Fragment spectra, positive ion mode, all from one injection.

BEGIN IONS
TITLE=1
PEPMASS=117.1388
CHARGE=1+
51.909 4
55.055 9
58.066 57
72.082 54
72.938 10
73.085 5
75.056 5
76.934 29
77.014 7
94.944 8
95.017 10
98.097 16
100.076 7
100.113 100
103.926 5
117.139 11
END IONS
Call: Ion formula probably C6H17N2+. The call may need more than this one scan. RT = 165 s.
Annotated peaks: m/z 55.055 C4H7+ | m/z 58.066 C3H8N+ | m/z 72.082 C4H10N+ | m/z 100.113 C6H14N+ | m/z 117.139 C6H17N2+ precursor

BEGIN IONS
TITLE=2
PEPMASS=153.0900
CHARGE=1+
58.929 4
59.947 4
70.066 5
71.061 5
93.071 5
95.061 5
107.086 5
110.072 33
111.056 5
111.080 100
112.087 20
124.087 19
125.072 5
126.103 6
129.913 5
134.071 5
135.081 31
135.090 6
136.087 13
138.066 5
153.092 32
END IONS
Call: Likely formula C9H12O2 ([M+H]+, ion C9H13O2+). This scan alone may not settle the call. RT = 167 s.
Annotated peaks: m/z 93.071 C7H9+ | m/z 107.086 C8H11+ | m/z 111.080 C7H11O+ | m/z 135.081 C9H11O+ | m/z 153.092 C9H13O2+ precursor

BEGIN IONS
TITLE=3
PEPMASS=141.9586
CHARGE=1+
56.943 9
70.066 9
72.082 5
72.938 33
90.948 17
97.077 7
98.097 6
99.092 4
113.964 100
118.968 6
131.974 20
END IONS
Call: Likely inorganic or metal-containing ion. RT = 167 s

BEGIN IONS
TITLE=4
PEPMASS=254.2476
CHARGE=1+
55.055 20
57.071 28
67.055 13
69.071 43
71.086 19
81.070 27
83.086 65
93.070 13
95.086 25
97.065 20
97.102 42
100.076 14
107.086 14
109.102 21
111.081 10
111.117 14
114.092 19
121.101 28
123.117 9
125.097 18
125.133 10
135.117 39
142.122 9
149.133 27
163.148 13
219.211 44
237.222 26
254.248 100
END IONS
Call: Likely formula C16H31NO ([M+H]+, ion C16H32NO+). Likely class: Fatty Acyls. RT = 168 s.
Annotated peaks: m/z 55.055 C4H7+ | m/z 57.071 C4H9+ | m/z 67.055 C5H7+ | m/z 69.071 C5H9+ | m/z 71.086 C5H11+ | m/z 81.070 C6H9+ | m/z 83.086 C6H11+ | m/z 93.070 C7H9+ | m/z 95.086 C7H11+ | m/z 97.065 C6H9O+ | m/z 97.102 C7H13+ | m/z 100.076 C5H10NO+ | m/z 107.086 C8H11+ | m/z 109.102 C8H13+ | m/z 111.081 C7H11O+ | m/z 111.117 C8H15+ | m/z 114.092 C6H12NO+ | m/z 121.101 C9H13+ | m/z 123.117 C9H15+ | m/z 125.097 C8H13O+ | m/z 125.133 C9H17+ | m/z 135.117 C10H15+ | m/z 142.122 C8H16NO+ | m/z 219.211 C16H27+ | m/z 237.222 C16H29O+ | m/z 254.248 C16H32NO+ precursor

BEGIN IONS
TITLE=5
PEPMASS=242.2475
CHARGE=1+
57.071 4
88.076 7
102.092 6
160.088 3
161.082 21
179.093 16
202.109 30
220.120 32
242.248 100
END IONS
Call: Low-mass fragments fit 88.076 C4H10NO+, 57.071 C4H9+. Formula: undetermined. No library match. RT = 171 s

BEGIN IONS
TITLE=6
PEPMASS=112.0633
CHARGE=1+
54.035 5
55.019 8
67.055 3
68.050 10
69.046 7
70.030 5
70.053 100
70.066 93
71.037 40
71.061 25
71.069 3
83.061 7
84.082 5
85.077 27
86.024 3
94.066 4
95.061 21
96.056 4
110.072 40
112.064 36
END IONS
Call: Mass differences fit C2H2O to 70.053. Low-mass fragments fit 71.061 C3H7N2+, 70.066 C4H8N+, 69.046 C3H5N2+, 68.050 C4H6N+, 55.019 C3H3O+. Formula: undetermined. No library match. RT = 173 s

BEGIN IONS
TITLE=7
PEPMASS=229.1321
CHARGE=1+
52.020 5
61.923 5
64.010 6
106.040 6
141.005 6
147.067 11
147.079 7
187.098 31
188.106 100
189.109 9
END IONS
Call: Ranked ion formulas (unconfirmed): C14H17N2O+, score 0.20. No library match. RT = 174 s

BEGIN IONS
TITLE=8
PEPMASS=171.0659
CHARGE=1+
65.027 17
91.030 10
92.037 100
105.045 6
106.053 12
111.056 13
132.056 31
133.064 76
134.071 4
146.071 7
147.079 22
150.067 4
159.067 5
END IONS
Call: Ranked ion formulas (unconfirmed): C9H7N4+, score 0.27. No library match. RT = 179 s

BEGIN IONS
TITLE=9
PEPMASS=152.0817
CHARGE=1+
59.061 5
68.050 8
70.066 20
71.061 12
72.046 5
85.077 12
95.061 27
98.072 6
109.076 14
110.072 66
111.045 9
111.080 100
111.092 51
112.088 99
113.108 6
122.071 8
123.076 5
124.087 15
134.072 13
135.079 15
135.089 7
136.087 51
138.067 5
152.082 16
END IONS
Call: Likely formula C7H9N3O ([M+H]+, ion C7H10N3O+). RT = 198 s.
Annotated peaks: m/z 59.061 C2H7N2+ | m/z 68.050 C4H6N+ | m/z 70.066 C4H8N+ | m/z 71.061 C3H7N2+ | m/z 72.046 C3H6NO+ | m/z 85.077 C4H9N2+ | m/z 95.061 C5H7N2+ | m/z 98.072 C4H8N3+ | m/z 109.076 C6H9N2+ | m/z 110.072 C5H8N3+ | m/z 122.071 C6H8N3+ | m/z 124.087 C6H10N3+ | m/z 134.072 C7H8N3+ | m/z 138.067 C6H8N3O+ | m/z 152.082 C7H10N3O+ precursor

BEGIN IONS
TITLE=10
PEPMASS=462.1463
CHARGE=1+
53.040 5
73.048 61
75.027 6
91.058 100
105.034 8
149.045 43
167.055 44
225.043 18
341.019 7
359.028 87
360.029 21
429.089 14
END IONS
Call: Likely siloxane background ion. RT = 200 s

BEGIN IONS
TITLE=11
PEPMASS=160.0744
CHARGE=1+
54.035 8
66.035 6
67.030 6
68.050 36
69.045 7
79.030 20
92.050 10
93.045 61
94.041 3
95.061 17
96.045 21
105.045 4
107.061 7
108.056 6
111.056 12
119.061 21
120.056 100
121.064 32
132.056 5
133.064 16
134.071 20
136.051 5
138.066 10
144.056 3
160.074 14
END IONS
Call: Mass differences fit HCN to 133.064. Low-mass fragments fit 69.045 C3H5N2+, 67.030 C3H3N2+, 54.035 C3H4N+. Formula: undetermined. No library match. RT = 207 s

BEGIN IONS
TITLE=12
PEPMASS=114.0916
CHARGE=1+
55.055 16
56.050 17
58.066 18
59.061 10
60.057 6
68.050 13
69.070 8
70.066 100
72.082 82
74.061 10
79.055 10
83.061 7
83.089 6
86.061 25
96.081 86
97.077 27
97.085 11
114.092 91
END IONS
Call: Ion formula probably C6H12NO+. The call may need more than this one scan. RT = 209 s.
Annotated peaks: m/z 55.055 C4H7+ | m/z 56.050 C3H6N+ | m/z 58.066 C3H8N+ | m/z 68.050 C4H6N+ | m/z 69.070 C5H9+ | m/z 70.066 C4H8N+ | m/z 72.082 C4H10N+ | m/z 74.061 C3H8NO+ | m/z 79.055 C6H7+ | m/z 86.061 C4H8NO+ | m/z 96.081 C6H10N+ | m/z 114.092 C6H12NO+ precursor

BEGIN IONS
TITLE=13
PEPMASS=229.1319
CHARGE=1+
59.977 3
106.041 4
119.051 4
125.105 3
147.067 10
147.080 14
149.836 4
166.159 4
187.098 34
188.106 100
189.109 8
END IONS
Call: Ranked ion formulas (unconfirmed): C14H17N2O+, score 0.46. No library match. RT = 211 s

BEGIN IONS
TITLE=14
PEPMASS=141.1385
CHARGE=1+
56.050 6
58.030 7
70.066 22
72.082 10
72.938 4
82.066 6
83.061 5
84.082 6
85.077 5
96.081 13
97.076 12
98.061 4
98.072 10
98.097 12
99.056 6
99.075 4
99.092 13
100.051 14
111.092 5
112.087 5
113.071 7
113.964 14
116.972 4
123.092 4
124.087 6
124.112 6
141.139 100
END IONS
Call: Likely formula C8H16N2 ([M+H]+, ion C8H17N2+). RT = 217 s.
Annotated peaks: m/z 56.050 C3H6N+ | m/z 70.066 C4H8N+ | m/z 72.082 C4H10N+ | m/z 82.066 C5H8N+ | m/z 83.061 C4H7N2+ | m/z 84.082 C5H10N+ | m/z 85.077 C4H9N2+ | m/z 96.081 C6H10N+ | m/z 97.076 C5H9N2+ | m/z 98.097 C6H12N+ | m/z 99.092 C5H11N2+ | m/z 111.092 C6H11N2+ | m/z 124.112 C8H14N+ | m/z 141.139 C8H17N2+ precursor

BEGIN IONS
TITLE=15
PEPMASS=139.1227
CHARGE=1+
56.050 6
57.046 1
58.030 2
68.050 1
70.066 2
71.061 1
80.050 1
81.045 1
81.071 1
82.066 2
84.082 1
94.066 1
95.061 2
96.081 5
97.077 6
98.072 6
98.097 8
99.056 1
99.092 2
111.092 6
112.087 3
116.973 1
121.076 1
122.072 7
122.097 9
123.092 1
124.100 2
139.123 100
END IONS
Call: Mass differences fit NH3 to 122.097, C2H4 to 111.092, C3H6 to 97.077. Low-mass fragments fit 99.092 C5H11N2+, 98.097 C6H12N+, 84.082 C5H10N+, 71.061 C3H7N2+, 70.066 C4H8N+, 68.050 C4H6N+, 57.046 C2H5N2+, 56.050 C3H6N+. Formula: undetermined. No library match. RT = 220 s

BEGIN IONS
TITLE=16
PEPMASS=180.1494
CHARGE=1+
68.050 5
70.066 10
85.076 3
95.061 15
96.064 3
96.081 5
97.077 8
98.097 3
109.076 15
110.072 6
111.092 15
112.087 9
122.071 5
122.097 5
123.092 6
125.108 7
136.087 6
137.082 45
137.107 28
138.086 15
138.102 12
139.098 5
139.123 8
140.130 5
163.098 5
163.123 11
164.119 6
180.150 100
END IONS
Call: Ion formula probably C10H18N3+. RT = 221 s.
Annotated peaks: m/z 68.050 C4H6N+ | m/z 70.066 C4H8N+ | m/z 85.076 C4H9N2+ | m/z 95.061 C5H7N2+ | m/z 96.081 C6H10N+ | m/z 97.077 C5H9N2+ | m/z 98.097 C6H12N+ | m/z 109.076 C6H9N2+ | m/z 110.072 C5H8N3+ | m/z 111.092 C6H11N2+ | m/z 112.087 C5H10N3+ | m/z 122.071 C6H8N3+ | m/z 122.097 C8H12N+ | m/z 123.092 C7H11N2+ | m/z 125.108 C7H13N2+ | m/z 136.087 C7H10N3+ | m/z 137.107 C8H13N2+ | m/z 138.102 C7H12N3+ | m/z 139.123 C8H15N2+ | m/z 163.123 C10H15N2+ | m/z 164.119 C9H14N3+ | m/z 180.150 C10H18N3+ precursor

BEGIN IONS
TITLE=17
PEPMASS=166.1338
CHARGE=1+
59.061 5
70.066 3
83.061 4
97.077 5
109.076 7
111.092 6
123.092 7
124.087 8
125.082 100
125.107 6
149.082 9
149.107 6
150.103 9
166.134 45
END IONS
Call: Likely formula C9H15N3 ([M+H]+, ion C9H16N3+). Some main peaks are unassigned, so the spectrum may be mixed. RT = 224 s

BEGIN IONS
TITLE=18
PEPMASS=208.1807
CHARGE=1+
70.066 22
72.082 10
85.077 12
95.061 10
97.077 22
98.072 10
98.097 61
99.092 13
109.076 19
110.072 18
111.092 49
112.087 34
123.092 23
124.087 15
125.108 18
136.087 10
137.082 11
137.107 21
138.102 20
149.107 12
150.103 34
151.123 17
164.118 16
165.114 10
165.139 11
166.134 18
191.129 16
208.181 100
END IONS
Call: Mass differences fit C3H6 to 166.134, C3H9N to 149.107. Low-mass fragments fit 99.092 C5H11N2+, 98.097 C6H12N+, 85.077 C4H9N2+, 72.082 C4H10N+, 70.066 C4H8N+. Ranked ion formulas (unconfirmed): C12H22N3+, score 0.29. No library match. RT = 226 s

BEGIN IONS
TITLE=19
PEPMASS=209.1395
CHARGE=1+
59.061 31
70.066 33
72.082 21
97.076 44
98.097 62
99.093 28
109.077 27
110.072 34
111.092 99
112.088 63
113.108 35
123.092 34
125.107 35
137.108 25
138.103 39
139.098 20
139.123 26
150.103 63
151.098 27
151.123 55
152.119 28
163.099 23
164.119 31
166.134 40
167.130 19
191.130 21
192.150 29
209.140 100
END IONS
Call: Mass differences fit H2O to 191.130, HNCO to 166.134, CH3NO to 164.119, C2H6O to 163.099. Ranked ion formulas (unconfirmed): C10H17N4O+, score 0.77. Under C10H17N4O+: main product ions: 191.130 C10H15N4+, 167.130 C8H15N4+, 166.134 C9H16N3+, 164.119 C9H14N3+, 163.099 C8H11N4+, 152.119 C8H14N3+, 151.123 C9H15N2+, 151.098 C7H11N4+, 150.103 C8H12N3+, 139.123 C8H15N2+, 139.098 C6H11N4+, 138.103 C7H12N3+, 137.108 C8H13N2+, 125.107 C7H13N2+, 123.092 C7H11N2+, 113.108 C6H13N2+, 112.088 C5H10N3+, 111.092 C6H11N2+, 110.072 C5H8N3+, 109.077 C6H9N2+, 99.093 C5H11N2+, 98.097 C6H12N+, 97.076 C5H9N2+, 72.082 C4H10N+, 70.066 C4H8N+, 59.061 C2H7N2+. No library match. RT = 228 s

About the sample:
Mass spectrometer: Q Exactive
Sample: run type: blank
Project: samples run for paper
Repository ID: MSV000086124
